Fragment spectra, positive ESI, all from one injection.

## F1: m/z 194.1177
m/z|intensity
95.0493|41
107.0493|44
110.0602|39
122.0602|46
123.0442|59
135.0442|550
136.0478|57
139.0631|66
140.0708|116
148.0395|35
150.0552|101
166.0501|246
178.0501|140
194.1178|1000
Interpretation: Fragments: 140.0708 C7H10NO2+, 135.0442 C8H7O2+. Likely formula C11H15NO2 ([M+H]+, ion C11H16NO2+). Retention 1.7 min.

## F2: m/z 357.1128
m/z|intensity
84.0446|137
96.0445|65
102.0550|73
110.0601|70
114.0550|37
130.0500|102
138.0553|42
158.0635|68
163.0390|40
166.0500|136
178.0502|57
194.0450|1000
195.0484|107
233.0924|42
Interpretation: Low-mass fragments fit 130.0500 C5H8NO3+, 102.0550 C4H8NO2+, 84.0446 C4H6NO+. Retention 1.7 min.

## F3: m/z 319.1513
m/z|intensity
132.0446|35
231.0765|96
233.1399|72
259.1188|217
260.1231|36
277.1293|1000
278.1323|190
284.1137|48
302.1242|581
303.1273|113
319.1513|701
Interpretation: Fragments: 302.1242 C14H16N5O3+, 284.1137 C14H14N5O2+, 277.1293 C13H17N4O3+, 259.1188 C13H15N4O2+, 233.1399 C12H17N4O+, 231.0765 C12H11N2O3+. Tentative composition C14H19N6O3+. Retention 1.7 min.

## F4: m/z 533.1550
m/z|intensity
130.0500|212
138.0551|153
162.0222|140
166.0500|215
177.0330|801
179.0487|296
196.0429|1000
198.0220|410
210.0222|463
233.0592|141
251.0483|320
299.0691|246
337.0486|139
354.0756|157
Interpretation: Main product ions: 299.0691 C12H15N2O5S+, 210.0222 C9H8NO3S+, 198.0220 C8H8NO3S+, 196.0429 C9H10NO2S+, 166.0500 C8H8NO3+, 130.0500 C5H8NO3+. Likely formula C20H28N4O11S ([M+H]+, ion C20H29N4O11S+). Likely class: Carboxylic acids and derivatives. Retention 1.7 min.

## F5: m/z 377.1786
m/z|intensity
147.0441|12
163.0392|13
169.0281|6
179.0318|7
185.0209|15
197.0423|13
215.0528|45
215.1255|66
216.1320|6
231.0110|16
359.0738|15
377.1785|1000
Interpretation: Likely formula C15H30O9 ([M+Na]+, ion C15H30NaO9+). This scan alone may not settle the call. Retention 1.7 min.

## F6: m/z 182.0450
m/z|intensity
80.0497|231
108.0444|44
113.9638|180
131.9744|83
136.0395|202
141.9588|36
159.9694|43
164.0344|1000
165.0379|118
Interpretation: Fragment formulas: 164.0344 C8H6NO3+, 80.0497 C5H6N+. Likely DIBOA, O=C1C(O)Oc2ccccc2N1O or a close isomer (C8H7NO4, [M+H]+). Retention 1.7 min.
Candidates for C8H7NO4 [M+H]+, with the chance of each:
DIBOA, O=C1C(O)Oc2ccccc2N1O, p=0.37
O=C1Nc2ccc(O)cc2OC1O, p=0.04
other, p=0.59

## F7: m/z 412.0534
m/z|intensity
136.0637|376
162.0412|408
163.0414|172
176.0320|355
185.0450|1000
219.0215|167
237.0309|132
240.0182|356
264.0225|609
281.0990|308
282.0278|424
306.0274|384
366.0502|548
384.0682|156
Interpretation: Unassigned. Retention 1.7 min.

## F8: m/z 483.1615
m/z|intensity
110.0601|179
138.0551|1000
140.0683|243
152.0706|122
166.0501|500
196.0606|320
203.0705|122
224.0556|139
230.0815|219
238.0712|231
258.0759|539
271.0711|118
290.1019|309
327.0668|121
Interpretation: Fragment formulas: 290.1019 C15H16NO5+, 258.0759 C14H12NO4+, 238.0712 C11H12NO5+, 196.0606 C9H10NO4+, 166.0501 C8H8NO3+, 138.0551 C7H8NO2+. Tentative composition C21H27N2O11+. Retention 1.7 min.

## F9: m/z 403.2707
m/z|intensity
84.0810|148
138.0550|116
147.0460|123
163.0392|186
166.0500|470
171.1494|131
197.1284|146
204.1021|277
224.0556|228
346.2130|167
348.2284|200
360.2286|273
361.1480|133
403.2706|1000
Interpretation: Tentative formulas, best first: C22H35N4O3+ (85% of fragment height). Low-mass fragments fit 84.0810 C5H10N+. Retention 1.7 min.

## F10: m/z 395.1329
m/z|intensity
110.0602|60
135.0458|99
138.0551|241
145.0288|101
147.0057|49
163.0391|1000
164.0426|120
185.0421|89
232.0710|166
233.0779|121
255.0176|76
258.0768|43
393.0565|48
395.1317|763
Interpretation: Likely formula C17H24O9 ([M+Na]+, ion C17H24NaO9+). This scan alone may not settle the call. Retention 1.7 min.
Candidates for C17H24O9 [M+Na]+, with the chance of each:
Syringin, COc1cc(C=CCO)cc(OC)c1OC1OC(CO)C(O)C(O)C1O, p=0.29
COc1cc(C=CCO)cc(CO)c1OC1OC(CO)C(O)C(O)C1O, p=0.05
other, p=0.66

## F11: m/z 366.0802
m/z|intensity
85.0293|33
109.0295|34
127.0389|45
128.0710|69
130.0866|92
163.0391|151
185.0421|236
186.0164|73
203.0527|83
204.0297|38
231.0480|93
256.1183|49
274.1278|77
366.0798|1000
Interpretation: Likely formula C14H17NO9 ([M+Na]+, ion C14H17NNaO9+). This scan alone may not settle the call. Retention 1.7 min.

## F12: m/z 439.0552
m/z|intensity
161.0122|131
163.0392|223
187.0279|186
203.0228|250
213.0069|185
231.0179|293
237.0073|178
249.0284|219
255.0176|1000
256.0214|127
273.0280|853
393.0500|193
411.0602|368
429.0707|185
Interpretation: Reads as metal adduct ion. Retention 1.7 min.

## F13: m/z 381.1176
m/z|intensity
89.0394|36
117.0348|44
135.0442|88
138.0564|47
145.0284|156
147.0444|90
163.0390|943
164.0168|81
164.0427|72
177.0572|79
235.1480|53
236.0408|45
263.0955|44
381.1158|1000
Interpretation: Main product ions: 163.0390 C9H7O3+, 147.0444 C9H7O2+, 145.0284 C9H5O2+, 135.0442 C8H7O2+. Tentative composition C18H21O9+. Retention 1.7 min.
Candidates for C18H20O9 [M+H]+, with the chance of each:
C=COC(=O)C1(O)CC(O)C(O)C(O)(C(=O)C=Cc2ccc(O)c(O)c2)C1, p=0.15
COc1cc(C=CC(=O)OC2C3(O)CC(O)(C(=O)O)CC2(O)C3)ccc1O, p=0.06
other, p=0.79

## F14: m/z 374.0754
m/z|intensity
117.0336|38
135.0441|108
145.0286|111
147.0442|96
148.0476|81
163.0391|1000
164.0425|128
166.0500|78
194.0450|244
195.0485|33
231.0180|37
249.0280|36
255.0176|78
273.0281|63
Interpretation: Tentative formulas, best first: C14H17ClN3O7+ (100% of fragment height); C13H17N3O8P+ (97% of fragment height). Retention 1.7 min.

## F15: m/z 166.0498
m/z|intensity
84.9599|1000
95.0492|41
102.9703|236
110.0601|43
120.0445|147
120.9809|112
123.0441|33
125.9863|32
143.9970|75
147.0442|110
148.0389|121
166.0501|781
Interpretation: Tentative composition C8H8NO3+. Possibly formed in the source. Some main peaks are unassigned, so the spectrum may be mixed. Retention 1.8 min.

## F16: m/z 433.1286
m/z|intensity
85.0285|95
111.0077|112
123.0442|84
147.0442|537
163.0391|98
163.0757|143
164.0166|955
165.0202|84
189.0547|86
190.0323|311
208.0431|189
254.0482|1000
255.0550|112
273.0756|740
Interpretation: Low-mass fragments fit 123.0442 C7H7O2+, 111.0077 C5H3O3+, 85.0285 C4H5O2+. Retention 1.8 min.

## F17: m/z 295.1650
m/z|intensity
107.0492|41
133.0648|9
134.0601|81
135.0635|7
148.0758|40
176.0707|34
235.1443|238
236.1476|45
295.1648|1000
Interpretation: Tentatively H-Tyr-Leu-OH, CC(C)CC(NC(=O)C(N)Cc1ccc(O)cc1)C(=O)O or a related isomer (C15H22N2O4, [M+H]+). This scan alone may not settle the call. Retention 1.8 min.
Candidates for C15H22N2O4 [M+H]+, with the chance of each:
H-Tyr-Leu-OH, CC(C)CC(NC(=O)C(N)Cc1ccc(O)cc1)C(=O)O, p=0.05
H-Tyr-Ile-OH, CCC(C)C(NC(=O)C(N)Cc1ccc(O)cc1)C(=O)O, p=0.05
CCCCC(NC(=O)C(N)Cc1ccc(O)cc1)C(=O)O, p=0.03
other, p=0.87

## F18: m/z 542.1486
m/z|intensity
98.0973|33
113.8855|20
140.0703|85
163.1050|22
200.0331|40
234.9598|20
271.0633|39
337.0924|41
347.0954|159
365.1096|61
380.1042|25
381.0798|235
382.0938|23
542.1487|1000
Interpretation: Fragment formulas: 365.1096 C14H21O11+, 347.0954 C12H20NaO10+, 140.0703 C7H10NO2+. Likely formula C21H29NO14 ([M+Na]+, ion C21H29NNaO14+). Retention 1.8 min.

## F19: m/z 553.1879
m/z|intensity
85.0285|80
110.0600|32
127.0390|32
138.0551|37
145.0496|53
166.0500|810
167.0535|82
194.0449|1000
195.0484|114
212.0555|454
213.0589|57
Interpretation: Main product ions: 212.0555 C9H10NO5+, 194.0449 C9H8NO4+, 166.0500 C8H8NO3+. Tentatively DIBOA dihexose, COc1ccc2c(c1)OC(OC1OC(CO)C(O)C(OC3OC(CO)C(O)C(O)C3O)C1O)C(=O)N2O or a related isomer (C21H29NO15, [M+NH4]+). Likely class: Benzoxazines. Retention 1.8 min.
Candidates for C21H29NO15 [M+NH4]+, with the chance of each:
DIBOA dihexose, COc1ccc2c(c1)OC(OC1OC(CO)C(O)C(OC3OC(CO)C(O)C(O)C3O)C1O)C(=O)N2O, p=0.26
COc1ccc2c(c1)OC(OC1OC(CO)C(O)C(O)C1O)C(=O)N2OC1OC(CO)C(O)C(O)C1O, p=0.13
COc1ccc2c(c1)OC(OC1OC(COC3OC(CO)C(O)C(O)C3O)C(O)C(O)C1O)C(=O)N2O (in silico), p=0.05
COc1ccc2c(c1)OC(OC1OC(CO)C(OC3OC(CO)C(O)C(O)C3O)C(O)C1O)C(=O)N2O (in silico), p=0.03
DIMBOA + O-Hex-Hex, COc1ccc2c(c1)OC(OC1OC(CO)C(O)C(O)C1OC1OC(CO)C(O)C(O)C1O)C(=O)N2O (in silico), p=0.03
other, p=0.50

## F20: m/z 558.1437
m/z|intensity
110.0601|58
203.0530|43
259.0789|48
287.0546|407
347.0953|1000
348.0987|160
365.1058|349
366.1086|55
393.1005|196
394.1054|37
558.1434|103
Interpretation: Peaks explained: 393.1005 C13H22NaO12+, 365.1058 C12H22NaO11+, 347.0953 C12H20NaO10+, 287.0546 C15H11O6+. Likely formula C21H29NO15 ([M+Na]+, ion C21H29NNaO15+). Retention 1.8 min.
Candidates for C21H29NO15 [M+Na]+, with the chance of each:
COc1ccc2c(c1)OC(OC1OC(COC3OC(CO)C(O)C(O)C3O)C(O)C(O)C1O)C(=O)N2O (in silico), p=0.09
COc1ccc2c(c1)OC(OC1OC(CO)C(OC3OC(CO)C(O)C(O)C3O)C(O)C1O)C(=O)N2O (in silico), p=0.07
DIBOA dihexose, COc1ccc2c(c1)OC(OC1OC(CO)C(O)C(OC3OC(CO)C(O)C(O)C3O)C1O)C(=O)N2O, p=0.04
other, p=0.80

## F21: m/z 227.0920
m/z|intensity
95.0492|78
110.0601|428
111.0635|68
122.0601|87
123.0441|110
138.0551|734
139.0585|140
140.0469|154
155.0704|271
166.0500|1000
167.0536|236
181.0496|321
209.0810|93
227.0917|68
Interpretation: Main product ions: 181.0496 C9H9O4+, 155.0704 C8H11O3+, 123.0441 C7H7O2+. Tentative composition C11H15O5+. Some main peaks are unassigned, so the spectrum may be mixed. Retention 1.8 min.

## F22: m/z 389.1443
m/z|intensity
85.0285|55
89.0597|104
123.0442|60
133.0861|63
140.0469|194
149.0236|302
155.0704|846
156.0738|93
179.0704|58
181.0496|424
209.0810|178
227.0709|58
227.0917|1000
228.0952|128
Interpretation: Peaks explained: 227.0917 C11H15O5+, 181.0496 C9H9O4+, 155.0704 C8H11O3+, 149.0236 C8H5O3+. Tentatively COc1cc(C(=O)CCOC2OC(CO)C(O)C(O)C2O)cc(OC)c1O or a related isomer (C17H24O10, [M+H]+). Retention 1.9 min.

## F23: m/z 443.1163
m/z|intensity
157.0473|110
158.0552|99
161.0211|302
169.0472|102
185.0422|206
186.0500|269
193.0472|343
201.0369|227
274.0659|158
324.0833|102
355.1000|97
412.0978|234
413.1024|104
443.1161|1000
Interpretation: Fragments: 201.0369 C6H10NaO6+, 193.0472 C8H10NaO4+, 161.0211 C7H6NaO3+. Likely formula C17H24O12 ([M+Na]+, ion C17H24NaO12+). Retention 1.9 min.

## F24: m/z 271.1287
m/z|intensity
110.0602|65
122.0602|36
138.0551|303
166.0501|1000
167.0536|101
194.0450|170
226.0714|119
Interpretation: Fragment formulas: 166.0501 C8H8NO3+, 138.0551 C7H8NO2+. Tentative composition C12H19N2O5+. Retention 1.9 min.
Candidates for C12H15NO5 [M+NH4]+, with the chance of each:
CCOC1Oc2cc(OC)ccc2N(OC)C1=O (in silico), p=0.11
other, p=0.89

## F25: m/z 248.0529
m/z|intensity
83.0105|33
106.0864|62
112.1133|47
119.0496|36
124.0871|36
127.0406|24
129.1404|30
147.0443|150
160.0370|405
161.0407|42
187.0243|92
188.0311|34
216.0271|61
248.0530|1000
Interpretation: Likely formula C10H11NO5 ([M+Na]+, ion C10H11NNaO5+). Another ion of the same compound would help confirm this. Retention 1.9 min.

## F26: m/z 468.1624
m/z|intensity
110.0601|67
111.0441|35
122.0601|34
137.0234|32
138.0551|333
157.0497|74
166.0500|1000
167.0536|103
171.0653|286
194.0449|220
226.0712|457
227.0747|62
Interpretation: Tentatively HDMBOA, COc1ccc2c(c1)OC(O)C(=O)N2OC (C10H11NO5, [2M+NH4]+). Another ion of the same compound would help confirm this. Retention 1.9 min.

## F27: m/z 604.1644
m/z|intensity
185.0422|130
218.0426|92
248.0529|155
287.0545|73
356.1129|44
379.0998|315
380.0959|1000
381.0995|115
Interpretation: Assigned ions: 379.0998 C16H20NaO9+, 356.1129 C19H18NO6+, 287.0545 C15H11O6+, 248.0529 C10H11NNaO5+, 218.0426 C9H9NNaO4+, 185.0422 C6H10NaO5+. Likely formula C26H31NO14 ([M+Na]+, ion C26H31NNaO14+). Retention 1.9 min.

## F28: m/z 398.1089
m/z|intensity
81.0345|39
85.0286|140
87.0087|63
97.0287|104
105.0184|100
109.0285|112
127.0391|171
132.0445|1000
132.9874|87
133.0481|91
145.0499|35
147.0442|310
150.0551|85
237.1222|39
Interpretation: Likely formula C17H19NO10 ([M+H]+, ion C17H20NO10+). Likely class: Organooxygen compounds. This scan alone may not settle the call. Retention 1.9 min.
Candidates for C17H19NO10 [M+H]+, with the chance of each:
O=C(O)CC(=O)OCC1OC(OC2C(O)=Nc3ccccc32)C(O)C(O)C1O (in silico), p=0.16
other, p=0.84

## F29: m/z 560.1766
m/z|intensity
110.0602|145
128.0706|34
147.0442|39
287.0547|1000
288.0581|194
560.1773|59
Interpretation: Tentative formulas, best first: C27H30NO12+ (96% of fragment height). Low-mass fragments fit 110.0602 C6H8NO+. Retention 1.9 min.

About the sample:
Sample origin: Zea mays with Bacillus subtilis
Instrument: Q-Exactive
Preparation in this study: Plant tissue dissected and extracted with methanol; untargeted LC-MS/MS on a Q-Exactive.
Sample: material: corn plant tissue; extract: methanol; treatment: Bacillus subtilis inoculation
Study: Corn-Bacillus Interaction V
